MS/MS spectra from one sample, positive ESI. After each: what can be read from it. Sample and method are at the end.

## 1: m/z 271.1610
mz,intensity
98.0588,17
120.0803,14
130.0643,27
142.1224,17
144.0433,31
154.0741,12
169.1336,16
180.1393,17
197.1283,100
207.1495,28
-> No confident formula. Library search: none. RT = 138 s

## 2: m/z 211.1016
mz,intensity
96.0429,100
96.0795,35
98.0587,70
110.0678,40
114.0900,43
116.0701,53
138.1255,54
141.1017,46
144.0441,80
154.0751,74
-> No confident formula. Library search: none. RT = 138 s

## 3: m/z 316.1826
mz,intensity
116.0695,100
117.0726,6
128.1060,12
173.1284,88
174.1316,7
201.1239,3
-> [M+H]+ of C14H25N3O5; a weak lead is Val-Thr-Pro, CC(C)C(N)C(=O)NC(C(=O)N1CCCC1C(=O)O)C(C)O or something close to it. Estimated probability 0.51. RT = 228 s.
Chance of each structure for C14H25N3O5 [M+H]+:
Thr-Val-Pro, CC(C)C(NC(=O)C(N)C(C)O)C(=O)N1CCCC1C(=O)O 29%
Val-Thr-Pro, CC(C)C(N)C(=O)NC(C(=O)N1CCCC1C(=O)O)C(C)O 5%
Leu-Ser-Pro, CC(C)CC(N)C(=O)NC(CO)C(=O)N1CCCC1C(=O)O 4%
Ser-Leu-Pro, CC(C)CC(NC(=O)C(N)CO)C(=O)N1CCCC1C(=O)O 4%
something else 58%
Peak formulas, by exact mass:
116.0695 C5H10NO2+
128.1060 C7H14NO+
173.1284 C8H17N2O2+

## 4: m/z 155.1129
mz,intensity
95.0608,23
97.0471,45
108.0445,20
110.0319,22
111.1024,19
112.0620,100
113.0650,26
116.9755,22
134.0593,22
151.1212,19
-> No confident formula. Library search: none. RT = 241 s

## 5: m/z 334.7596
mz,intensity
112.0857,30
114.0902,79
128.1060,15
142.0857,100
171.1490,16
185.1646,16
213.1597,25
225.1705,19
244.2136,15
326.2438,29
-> No confident formula. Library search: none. RT = 313 s

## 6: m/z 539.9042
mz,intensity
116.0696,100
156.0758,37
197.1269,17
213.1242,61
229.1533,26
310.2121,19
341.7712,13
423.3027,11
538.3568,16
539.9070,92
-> Fragments with one fitting formula: 116.0696 C5H10NO2+. No confident formula. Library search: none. RT = 327 s

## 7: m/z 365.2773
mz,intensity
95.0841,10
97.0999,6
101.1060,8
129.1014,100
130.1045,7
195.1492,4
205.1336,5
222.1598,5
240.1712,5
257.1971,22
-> Fragments with one fitting formula: 101.1060 C5H13N2+, 97.0999 C7H13+. Ranked ion formulas (unconfirmed): C21H37N2O3+ 0.39. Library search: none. RT = 333 s

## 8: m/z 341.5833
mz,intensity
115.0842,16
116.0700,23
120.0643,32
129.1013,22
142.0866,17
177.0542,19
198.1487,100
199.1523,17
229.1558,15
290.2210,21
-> Fragments with one fitting formula: 120.0643 C4H10NO3+, 116.0700 C5H10NO2+, 115.0842 C5H11N2O+. No confident formula. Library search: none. RT = 343 s

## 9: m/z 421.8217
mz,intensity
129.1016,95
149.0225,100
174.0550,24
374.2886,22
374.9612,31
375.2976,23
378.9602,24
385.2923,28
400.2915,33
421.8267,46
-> No confident formula. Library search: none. RT = 375 s

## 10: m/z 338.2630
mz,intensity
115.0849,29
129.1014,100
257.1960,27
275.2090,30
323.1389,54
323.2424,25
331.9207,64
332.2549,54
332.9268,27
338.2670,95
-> Fragments with one fitting formula: 115.0849 C5H11N2O+. No confident formula. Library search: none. RT = 383 s

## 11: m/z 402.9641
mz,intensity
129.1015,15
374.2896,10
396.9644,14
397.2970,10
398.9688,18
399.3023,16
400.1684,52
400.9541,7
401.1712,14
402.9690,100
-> No confident formula. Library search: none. RT = 387 s

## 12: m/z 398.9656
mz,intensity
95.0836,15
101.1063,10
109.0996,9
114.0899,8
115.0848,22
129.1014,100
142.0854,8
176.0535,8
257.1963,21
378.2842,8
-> Fragments with one fitting formula: 115.0848 C5H11N2O+, 101.1063 C5H13N2+. No confident formula. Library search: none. RT = 391 s

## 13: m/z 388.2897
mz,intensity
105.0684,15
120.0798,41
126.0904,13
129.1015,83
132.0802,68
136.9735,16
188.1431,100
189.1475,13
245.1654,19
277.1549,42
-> No confident formula. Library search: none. RT = 391 s

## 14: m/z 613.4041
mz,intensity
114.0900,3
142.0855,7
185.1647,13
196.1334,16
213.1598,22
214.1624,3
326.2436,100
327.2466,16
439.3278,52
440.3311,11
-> Tentative composition C33H53N6O5+. Estimated probability 0.58. RT = 404 s.
Chance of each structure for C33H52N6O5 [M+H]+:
CNC(C(=O)NC(C(=O)N(C)C(C(=O)N(C)C(C(=O)NCC(=O)c1c[nH]c2ccccc12)C(C)C)C(C)C)C(C)C)C(C)C (in silico) 12%
something else 88%
Peak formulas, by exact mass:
142.0855 C7H12NO2+
185.1647 C10H21N2O+
196.1334 C11H18NO2+
213.1598 C11H21N2O2+

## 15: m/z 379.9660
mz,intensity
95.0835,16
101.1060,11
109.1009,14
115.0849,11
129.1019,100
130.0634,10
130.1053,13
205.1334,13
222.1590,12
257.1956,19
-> Fragments with one fitting formula: 115.0849 C5H11N2O+, 101.1060 C5H13N2+. No confident formula. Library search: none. RT = 412 s

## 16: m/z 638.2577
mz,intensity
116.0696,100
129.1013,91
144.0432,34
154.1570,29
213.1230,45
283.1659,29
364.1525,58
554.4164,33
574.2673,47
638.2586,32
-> Fragments with one fitting formula: 154.1570 C10H20N+, 116.0696 C5H10NO2+. No confident formula. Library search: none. RT = 413 s

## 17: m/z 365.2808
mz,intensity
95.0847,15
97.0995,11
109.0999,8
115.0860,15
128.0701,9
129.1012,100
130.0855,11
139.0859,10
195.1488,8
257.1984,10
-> Fragments with one fitting formula: 115.0860 C5H11N2O+, 97.0995 C7H13+. Ranked ion formulas (unconfirmed): C21H37N2O3+ 0.09. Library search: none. RT = 420 s

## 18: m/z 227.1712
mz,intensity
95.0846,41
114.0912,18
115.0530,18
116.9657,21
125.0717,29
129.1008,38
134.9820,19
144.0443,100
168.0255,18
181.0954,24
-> No confident formula. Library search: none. RT = 422 s

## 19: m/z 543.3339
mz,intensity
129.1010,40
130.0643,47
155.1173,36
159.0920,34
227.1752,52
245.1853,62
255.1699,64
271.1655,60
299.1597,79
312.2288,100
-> No confident formula. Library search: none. RT = 445 s

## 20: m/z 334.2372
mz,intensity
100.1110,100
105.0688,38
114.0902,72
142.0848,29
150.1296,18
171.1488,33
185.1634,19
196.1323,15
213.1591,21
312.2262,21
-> Tentative composition C20H32NO3+. Estimated probability 0.64. RT = 487 s.
Peak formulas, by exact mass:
100.1110 C6H14N+
105.0688 C8H9+
114.0902 C6H12NO+
142.0848 C7H12NO2+
196.1323 C11H18NO2+

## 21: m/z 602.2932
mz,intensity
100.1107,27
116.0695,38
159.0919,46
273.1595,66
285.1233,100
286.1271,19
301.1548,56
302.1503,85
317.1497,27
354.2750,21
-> C33H40N5O6+; most likely C33H39N5O6 as [M+H]+. No structure assigned. Estimated probability 0.82. RT = 492 s.
Peak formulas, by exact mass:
100.1107 C6H14N+
116.0695 C5H10NO2+
159.0919 C10H11N2+

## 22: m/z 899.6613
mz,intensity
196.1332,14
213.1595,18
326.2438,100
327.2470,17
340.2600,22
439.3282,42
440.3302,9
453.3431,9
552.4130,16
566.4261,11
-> [M+H]+ of C49H86N8O7; a weak lead is CNC(C(=O)NC(C(=O)N(C)C(C(=O)N(C)C(C(=O)N(C)C(C(=O)N(C)C(C(=O)N(C)C(C(=O)NCCc1ccccc1)C(C)C)C(C)C)C(C)C)C(C)C)C(C)C)C(C)C)C(C)C or something close to it. Estimated probability 0.63. RT = 536 s.
Chance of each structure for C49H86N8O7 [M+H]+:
CNC(C(=O)NC(C(=O)N(C)C(C(=O)N(C)C(C(=O)N(C)C(C(=O)N(C)C(C(=O)N(C)C(C(=O)NCCc1ccccc1)C(C)C)C(C)C)C(C)C)C(C)C)C(C)C)C(C)C)C(C)C 63%
something else 37%
Peak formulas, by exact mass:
196.1332 C11H18NO2+
213.1595 C11H21N2O2+

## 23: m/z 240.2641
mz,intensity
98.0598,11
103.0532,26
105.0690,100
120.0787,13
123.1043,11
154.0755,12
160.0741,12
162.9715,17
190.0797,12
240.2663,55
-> No confident formula. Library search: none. RT = 569 s

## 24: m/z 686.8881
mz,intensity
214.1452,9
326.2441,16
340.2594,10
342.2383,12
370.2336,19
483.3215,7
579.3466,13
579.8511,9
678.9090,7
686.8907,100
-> No confident formula. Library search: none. RT = 591 s

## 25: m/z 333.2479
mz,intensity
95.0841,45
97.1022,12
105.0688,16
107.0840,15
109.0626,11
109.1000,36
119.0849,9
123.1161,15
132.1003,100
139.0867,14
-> Fragments with one fitting formula: 97.1022 C7H13+. Ranked ion formulas (unconfirmed): C20H33N2O2+ 0.12. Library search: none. RT = 616 s

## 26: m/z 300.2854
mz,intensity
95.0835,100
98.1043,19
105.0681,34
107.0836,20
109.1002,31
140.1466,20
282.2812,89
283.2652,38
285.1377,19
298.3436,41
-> Ion formula C18H38NO2+; adduct and structure open. A better scan would help confirm this. Much of the strong signal is not assigned to this ion. RT = 720 s

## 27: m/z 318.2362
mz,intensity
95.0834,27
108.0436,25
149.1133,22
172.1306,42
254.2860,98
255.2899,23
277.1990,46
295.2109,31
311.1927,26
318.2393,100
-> Tentative composition C18H33NNaO2+. Another ion of the same compound would help confirm this. Much of the strong signal is not assigned to this ion. RT = 753 s

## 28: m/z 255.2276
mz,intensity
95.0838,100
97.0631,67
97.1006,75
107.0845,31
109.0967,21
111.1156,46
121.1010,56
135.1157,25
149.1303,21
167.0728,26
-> Fragments with one fitting formula: 111.1156 C8H15+. Ranked ion formulas (unconfirmed): C16H31O2+ 0.10. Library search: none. RT = 754 s

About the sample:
Sample origin: Photorhabdus or Xenorhabdus
Instrument: impact
Preparation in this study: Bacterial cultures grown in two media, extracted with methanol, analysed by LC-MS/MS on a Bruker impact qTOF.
Method: Bruker impact qTOF LC-MS/MS
Extract: methanol
Material: bacterial culture extract
Study: PhotoXeno Thai screen
